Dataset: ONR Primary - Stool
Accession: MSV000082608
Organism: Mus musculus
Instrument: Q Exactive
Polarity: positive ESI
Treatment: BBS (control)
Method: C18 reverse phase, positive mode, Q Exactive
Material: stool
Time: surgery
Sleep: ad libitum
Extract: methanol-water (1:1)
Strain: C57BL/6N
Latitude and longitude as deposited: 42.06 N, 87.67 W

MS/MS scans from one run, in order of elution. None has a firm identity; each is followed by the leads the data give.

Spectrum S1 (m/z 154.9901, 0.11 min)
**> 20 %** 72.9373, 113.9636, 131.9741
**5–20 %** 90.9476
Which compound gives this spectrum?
Reads as inorganic or metal-containing ion. Estimated probability 0.80.

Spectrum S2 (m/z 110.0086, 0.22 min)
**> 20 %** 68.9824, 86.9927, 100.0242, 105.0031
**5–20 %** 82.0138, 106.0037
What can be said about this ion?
Probably not a sample metabolite as such: magnesium adduct ion, MgC3H4NO2+. Estimated probability 0.96.

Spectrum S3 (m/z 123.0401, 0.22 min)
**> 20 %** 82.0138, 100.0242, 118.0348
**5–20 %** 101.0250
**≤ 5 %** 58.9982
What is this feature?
Probably not a sample metabolite as such: magnesium adduct ion, MgC4H7N2O+. Estimated probability 0.89.

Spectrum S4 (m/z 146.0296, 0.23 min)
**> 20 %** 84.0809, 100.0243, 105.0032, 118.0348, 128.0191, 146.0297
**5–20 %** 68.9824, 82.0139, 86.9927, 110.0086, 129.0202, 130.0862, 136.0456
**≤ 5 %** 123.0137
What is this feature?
Probably not a sample metabolite as such: magnesium adduct ion, MgC3H8NO4+. Estimated probability 0.81.

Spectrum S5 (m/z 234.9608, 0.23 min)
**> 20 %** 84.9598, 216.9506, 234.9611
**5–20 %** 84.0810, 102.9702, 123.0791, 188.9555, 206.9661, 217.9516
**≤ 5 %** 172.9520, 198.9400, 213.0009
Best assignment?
Reads as inorganic or metal-containing ion. Estimated probability 0.80.

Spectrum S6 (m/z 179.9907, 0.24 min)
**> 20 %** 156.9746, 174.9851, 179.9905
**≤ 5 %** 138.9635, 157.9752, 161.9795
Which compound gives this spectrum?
Reads as inorganic or metal-containing ion. Estimated probability 0.80.

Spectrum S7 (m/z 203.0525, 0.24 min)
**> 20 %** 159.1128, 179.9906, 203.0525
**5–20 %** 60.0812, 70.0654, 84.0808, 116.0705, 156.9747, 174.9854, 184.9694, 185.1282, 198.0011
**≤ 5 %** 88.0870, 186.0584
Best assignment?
Ion formula probably C6H12NaO6+. This scan alone may not settle the call. Much of the strong signal is not assigned to this ion.

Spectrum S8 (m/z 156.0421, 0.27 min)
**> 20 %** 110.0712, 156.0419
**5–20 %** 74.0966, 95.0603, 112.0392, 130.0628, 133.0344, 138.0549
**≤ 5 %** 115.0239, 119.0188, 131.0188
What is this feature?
Reads as inorganic or metal-containing ion. This scan alone may not settle the call. Estimated probability 0.78.
